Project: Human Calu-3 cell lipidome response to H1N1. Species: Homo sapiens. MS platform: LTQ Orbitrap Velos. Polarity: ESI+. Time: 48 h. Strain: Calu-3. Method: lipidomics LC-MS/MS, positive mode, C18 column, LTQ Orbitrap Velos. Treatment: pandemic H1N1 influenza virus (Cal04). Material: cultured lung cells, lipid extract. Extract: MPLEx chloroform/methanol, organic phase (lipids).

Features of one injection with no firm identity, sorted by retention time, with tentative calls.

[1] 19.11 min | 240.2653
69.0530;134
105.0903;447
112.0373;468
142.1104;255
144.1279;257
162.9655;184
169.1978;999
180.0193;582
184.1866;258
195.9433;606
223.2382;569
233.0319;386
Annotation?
Mass differences fit NH3 to 223.2382. Formula: undetermined. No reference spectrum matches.

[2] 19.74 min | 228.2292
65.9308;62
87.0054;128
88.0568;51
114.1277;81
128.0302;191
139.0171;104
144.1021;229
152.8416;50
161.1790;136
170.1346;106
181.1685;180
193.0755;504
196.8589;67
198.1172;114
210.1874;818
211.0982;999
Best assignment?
Formula: undetermined. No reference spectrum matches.

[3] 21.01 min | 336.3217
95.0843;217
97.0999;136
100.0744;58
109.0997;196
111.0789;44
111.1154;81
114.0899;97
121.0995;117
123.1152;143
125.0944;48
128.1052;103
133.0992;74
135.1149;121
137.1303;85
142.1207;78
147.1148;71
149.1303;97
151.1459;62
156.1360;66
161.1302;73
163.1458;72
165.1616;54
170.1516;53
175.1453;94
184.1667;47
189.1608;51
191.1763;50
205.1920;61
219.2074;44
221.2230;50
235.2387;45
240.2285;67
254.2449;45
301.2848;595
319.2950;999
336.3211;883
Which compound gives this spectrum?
Mass differences fit NH3 to 319.2950, H2O + NH3 to 301.2848. Formula: undetermined. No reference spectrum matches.

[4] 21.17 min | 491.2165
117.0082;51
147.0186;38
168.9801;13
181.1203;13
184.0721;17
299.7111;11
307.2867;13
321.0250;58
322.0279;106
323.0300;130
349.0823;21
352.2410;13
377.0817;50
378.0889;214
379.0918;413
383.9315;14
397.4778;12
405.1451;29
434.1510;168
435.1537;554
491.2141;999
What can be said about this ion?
Mass differences fit C4H8 to 435.1537. Tentative formulas, best first: C28H31N2O6+ 0.08. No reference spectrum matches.

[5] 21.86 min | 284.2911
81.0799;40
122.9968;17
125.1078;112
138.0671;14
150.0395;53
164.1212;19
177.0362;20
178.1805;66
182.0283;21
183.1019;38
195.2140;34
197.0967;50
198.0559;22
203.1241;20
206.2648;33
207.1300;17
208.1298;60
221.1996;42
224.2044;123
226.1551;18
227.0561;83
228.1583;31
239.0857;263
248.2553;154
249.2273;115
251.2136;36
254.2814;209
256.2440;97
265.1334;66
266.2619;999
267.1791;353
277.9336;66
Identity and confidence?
Mass differences fit CH2O to 254.2814. Formula: undetermined. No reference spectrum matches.

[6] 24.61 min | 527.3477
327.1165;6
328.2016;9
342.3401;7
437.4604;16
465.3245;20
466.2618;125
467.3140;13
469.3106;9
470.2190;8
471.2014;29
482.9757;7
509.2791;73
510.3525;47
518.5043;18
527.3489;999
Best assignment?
Ion formula C27H53NaO6P+; adduct and structure open. Another ion of the same compound would help confirm this.

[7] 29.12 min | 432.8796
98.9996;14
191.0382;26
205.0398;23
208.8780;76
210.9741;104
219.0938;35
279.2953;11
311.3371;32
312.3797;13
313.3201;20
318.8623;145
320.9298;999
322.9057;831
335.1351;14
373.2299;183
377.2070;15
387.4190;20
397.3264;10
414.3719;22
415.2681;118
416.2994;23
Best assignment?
Reads as inorganic or metal-containing ion. A better scan would help confirm this.

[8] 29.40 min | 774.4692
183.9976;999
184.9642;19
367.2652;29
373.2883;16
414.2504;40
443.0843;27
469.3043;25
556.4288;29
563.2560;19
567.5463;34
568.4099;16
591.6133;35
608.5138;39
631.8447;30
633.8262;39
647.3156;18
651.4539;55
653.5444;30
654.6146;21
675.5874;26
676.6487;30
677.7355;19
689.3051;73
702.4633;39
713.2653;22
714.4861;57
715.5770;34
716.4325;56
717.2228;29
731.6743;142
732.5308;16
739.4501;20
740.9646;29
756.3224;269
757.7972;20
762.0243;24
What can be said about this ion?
A weak lead: PE 36:6;O, C41H70NO9P, [M+Na]+.
Fragment ions: m/z 183.9976 CH8NNaO6P+; m/z 651.4539 C39H65NaO4P+

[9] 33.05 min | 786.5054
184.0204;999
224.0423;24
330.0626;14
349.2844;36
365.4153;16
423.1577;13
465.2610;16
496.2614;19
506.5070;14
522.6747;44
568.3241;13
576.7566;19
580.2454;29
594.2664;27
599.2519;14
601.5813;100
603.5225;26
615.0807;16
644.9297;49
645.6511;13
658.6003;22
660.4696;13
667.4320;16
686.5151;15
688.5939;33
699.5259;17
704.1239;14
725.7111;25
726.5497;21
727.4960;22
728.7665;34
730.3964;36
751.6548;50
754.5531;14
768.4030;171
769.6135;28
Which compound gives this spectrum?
Ion formula probably C45H73NO8P+. Another ion of the same compound would help confirm this.

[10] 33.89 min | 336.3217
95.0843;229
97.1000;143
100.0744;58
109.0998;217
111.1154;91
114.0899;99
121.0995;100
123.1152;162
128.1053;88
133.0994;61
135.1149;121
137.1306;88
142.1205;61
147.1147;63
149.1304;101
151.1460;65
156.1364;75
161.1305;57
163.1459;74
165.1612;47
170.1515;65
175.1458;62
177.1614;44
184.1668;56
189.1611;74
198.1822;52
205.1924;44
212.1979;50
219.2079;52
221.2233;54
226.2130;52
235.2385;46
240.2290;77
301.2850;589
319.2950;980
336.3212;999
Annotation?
Mass differences fit NH3 to 319.2950, H2O + NH3 to 301.2850. Formula: undetermined. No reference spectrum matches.

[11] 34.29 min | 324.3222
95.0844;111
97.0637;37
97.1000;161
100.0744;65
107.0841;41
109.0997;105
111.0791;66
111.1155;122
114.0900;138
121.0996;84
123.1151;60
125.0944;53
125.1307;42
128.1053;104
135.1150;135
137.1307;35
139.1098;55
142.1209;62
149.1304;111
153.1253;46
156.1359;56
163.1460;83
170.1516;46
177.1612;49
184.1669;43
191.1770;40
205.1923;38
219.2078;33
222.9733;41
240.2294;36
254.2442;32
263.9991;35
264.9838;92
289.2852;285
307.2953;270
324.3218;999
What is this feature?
Mass differences fit NH3 to 307.2953, H2O + NH3 to 289.2852. Formula: undetermined. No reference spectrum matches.

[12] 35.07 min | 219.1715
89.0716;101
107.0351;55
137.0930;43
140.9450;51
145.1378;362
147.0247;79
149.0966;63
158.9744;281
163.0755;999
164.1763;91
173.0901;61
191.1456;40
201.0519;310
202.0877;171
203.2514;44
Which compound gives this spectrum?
By mass alone: 89.0716 C3H9N2O+. Formula: undetermined. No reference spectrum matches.

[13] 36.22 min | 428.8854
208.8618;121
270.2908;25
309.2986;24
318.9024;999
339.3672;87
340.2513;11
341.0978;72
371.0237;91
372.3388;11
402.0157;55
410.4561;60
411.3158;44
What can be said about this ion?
Reads as inorganic or metal-containing ion. A better scan would help confirm this.

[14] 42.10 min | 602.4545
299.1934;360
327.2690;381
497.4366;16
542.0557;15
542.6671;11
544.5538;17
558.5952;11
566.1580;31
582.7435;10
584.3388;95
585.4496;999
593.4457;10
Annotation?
Tentative formulas, best first: C33H65NO6P+ 0.55. Top candidate: [M+H]+ of C33H64NO6P. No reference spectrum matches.

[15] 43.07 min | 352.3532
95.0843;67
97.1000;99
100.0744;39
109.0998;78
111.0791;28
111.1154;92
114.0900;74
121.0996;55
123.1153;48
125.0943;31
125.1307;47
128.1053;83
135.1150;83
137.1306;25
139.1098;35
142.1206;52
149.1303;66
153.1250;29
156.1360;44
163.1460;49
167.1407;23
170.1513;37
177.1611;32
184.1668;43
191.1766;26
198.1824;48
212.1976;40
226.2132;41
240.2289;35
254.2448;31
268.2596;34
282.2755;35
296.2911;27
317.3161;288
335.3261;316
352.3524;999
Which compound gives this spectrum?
Mass differences fit NH3 to 335.3261, H2O + NH3 to 317.3161. Formula: undetermined. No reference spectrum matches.
